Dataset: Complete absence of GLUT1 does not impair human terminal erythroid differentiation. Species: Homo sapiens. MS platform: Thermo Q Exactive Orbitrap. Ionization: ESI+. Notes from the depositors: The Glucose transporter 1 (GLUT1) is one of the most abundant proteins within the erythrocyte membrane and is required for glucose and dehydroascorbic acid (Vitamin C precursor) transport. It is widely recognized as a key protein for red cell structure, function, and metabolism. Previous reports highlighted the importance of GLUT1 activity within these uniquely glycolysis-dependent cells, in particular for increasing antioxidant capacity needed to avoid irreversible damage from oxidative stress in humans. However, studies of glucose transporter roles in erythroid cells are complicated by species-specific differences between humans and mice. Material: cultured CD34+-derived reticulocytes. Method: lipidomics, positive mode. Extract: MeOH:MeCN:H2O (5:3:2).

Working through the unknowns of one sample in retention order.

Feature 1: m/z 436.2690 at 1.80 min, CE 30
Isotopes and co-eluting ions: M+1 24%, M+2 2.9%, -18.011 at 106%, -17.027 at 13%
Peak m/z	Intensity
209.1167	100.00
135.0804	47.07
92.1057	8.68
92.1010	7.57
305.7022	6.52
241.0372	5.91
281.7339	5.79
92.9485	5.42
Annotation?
Tentative composition C24H38NO6+. This ion alone may not settle the call.

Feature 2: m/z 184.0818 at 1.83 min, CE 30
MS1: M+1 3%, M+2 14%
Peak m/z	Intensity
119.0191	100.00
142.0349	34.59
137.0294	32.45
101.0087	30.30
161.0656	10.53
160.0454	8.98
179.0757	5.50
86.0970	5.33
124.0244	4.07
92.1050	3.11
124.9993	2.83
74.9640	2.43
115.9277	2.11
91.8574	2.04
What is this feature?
Reads as magnesium adduct ion (MgC7H14NO3+). Estimated probability 0.67.

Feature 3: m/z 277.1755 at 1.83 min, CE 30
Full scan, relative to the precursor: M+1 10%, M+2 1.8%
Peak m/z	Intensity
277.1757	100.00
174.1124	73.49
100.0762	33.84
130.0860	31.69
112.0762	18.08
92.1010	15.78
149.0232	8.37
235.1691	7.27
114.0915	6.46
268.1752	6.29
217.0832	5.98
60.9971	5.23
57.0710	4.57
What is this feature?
Tentative composition C12H25N2O5+. Estimated probability 0.81.
Peaks: 277.1757 C12H25N2O5+ precursor; 174.1124 C8H16NO3+; 149.0232 C8H5O3+; 130.0860 C6H12NO2+; 114.0915 C6H12NO+; 112.0762 C6H10NO+; 100.0762 C5H10NO+; 57.0710 C4H9+

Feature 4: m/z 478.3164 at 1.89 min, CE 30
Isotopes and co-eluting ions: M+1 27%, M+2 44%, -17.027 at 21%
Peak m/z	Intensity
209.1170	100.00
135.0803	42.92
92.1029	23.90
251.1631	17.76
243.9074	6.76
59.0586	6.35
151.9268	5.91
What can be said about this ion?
Likely formula C27H40O6 ([M+NH4]+, ion C27H44NO6+). Class: Benzene and substituted derivatives. A better scan would help confirm this. Estimated probability 0.76.
Peaks: 209.1170 C12H17O3+; 135.0803 C9H11O+
Ranked candidates for C27H40O6 [M+NH4]+: CC(C)OCC(O)COc1ccc(C(C)(C)c2ccc(OCC(O)COC(C)C)cc2)cc1 (0.29); not listed (0.71)

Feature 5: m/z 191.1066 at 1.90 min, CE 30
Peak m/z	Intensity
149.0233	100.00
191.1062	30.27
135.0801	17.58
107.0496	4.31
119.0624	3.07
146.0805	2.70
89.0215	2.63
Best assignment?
The ion is C12H15O2+. This ion alone may not settle the call. Some main peaks are unassigned, so the spectrum may be mixed. The spectrum may be mixed.

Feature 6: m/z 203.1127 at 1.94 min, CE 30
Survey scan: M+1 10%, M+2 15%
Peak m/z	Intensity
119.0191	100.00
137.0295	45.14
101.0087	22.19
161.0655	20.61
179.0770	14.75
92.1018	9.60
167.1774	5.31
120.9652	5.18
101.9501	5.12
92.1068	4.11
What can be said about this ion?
Reads as magnesium adduct ion (MgC8H19O4+). Estimated probability 0.80.

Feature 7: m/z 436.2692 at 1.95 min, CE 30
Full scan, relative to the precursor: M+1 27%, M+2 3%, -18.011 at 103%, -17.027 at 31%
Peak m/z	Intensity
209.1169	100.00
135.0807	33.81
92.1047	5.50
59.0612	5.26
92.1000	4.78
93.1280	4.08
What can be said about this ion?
[M+NH4]+ of C24H34O6, probably CC(C)OCC(O)COc1ccc(C(C)(C)c2ccc(OCC(O)CO)cc2)cc1. Class: Benzene and substituted derivatives. Estimated probability 0.77.
Peaks: 209.1169 C12H17O3+; 135.0807 C9H11O+
Ranked candidates for C24H34O6 [M+NH4]+: CC(C)OCC(O)COc1ccc(C(C)(C)c2ccc(OCC(O)CO)cc2)cc1 (0.77); not listed (0.23)

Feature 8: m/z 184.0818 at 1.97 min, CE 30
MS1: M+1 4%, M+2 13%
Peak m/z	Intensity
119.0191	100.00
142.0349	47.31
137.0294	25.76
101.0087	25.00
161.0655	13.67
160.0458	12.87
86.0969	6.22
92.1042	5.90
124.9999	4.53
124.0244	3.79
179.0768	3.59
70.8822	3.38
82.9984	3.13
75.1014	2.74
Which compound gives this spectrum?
Tentative composition C5H14NO6+. Possibly formed in the source. Some main peaks are unassigned, so the spectrum may be mixed.

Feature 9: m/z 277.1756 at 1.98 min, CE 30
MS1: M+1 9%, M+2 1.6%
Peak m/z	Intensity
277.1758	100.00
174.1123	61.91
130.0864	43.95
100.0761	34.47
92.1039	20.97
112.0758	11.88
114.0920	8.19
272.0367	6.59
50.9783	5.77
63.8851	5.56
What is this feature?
Tentative composition C12H25N2O5+. Estimated probability 0.81.
Peaks: 277.1758 C12H25N2O5+ precursor; 174.1123 C8H16NO3+; 130.0864 C6H12NO2+; 114.0920 C6H12NO+; 112.0758 C6H10NO+; 100.0761 C5H10NO+

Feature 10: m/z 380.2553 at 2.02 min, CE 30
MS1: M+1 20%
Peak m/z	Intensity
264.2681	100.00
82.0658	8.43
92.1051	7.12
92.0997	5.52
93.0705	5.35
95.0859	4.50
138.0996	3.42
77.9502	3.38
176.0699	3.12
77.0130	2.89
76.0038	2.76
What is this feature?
The ion is C18H39NO5P+.

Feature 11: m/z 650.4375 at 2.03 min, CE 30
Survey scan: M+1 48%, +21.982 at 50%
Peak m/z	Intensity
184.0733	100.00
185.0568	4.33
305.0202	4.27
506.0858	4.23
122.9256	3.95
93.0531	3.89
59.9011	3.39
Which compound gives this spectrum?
Tentatively the lipid PC 25:1;O (C33H64NO9P, [M+H]+). Estimated probability 0.57.
Peaks: 184.0733 C5H15NO4P+

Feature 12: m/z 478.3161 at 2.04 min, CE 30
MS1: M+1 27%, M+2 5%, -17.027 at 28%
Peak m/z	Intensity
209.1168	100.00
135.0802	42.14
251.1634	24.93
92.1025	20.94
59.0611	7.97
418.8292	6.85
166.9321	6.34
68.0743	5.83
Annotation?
Tentative composition C27H44NO6+. A better scan would help confirm this.

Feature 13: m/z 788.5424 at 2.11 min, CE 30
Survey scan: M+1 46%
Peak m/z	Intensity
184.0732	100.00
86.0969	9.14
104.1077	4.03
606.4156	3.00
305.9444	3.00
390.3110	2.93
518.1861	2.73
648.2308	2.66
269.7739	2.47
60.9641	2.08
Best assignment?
Likely the lipid PS 36:2 (C42H78NO10P, [M+H]+). Estimated probability 0.82.
Peaks: 184.0732 C5H15NO4P+; 104.1077 C5H14NO+; 86.0969 C5H12N+

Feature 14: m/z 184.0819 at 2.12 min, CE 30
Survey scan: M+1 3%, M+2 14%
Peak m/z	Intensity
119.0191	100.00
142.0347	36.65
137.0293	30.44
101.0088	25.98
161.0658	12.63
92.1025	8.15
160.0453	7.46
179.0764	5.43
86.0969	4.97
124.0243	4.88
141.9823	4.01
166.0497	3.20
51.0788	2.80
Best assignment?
Reads as magnesium adduct ion (MgC7H14NO3+). Estimated probability 0.67.

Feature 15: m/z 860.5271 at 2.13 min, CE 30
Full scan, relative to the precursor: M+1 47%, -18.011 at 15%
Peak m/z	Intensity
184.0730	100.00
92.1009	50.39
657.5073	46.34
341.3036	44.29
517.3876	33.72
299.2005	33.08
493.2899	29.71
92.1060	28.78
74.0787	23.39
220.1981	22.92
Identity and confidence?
Tentative composition C44H79NO13P+. Estimated probability 0.69.
Peaks: 657.5073 C34H74O9P+; 299.2005 C20H27O2+; 184.0730 C5H15NO4P+

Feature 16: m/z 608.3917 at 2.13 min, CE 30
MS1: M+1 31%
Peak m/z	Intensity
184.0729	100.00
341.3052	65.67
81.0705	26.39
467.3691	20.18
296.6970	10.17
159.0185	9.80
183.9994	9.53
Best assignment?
Tentative composition C30H59NO9P+. Estimated probability 0.66.
Peaks: 341.3052 C21H41O3+; 184.0729 C5H15NO4P+; 81.0705 C6H9+
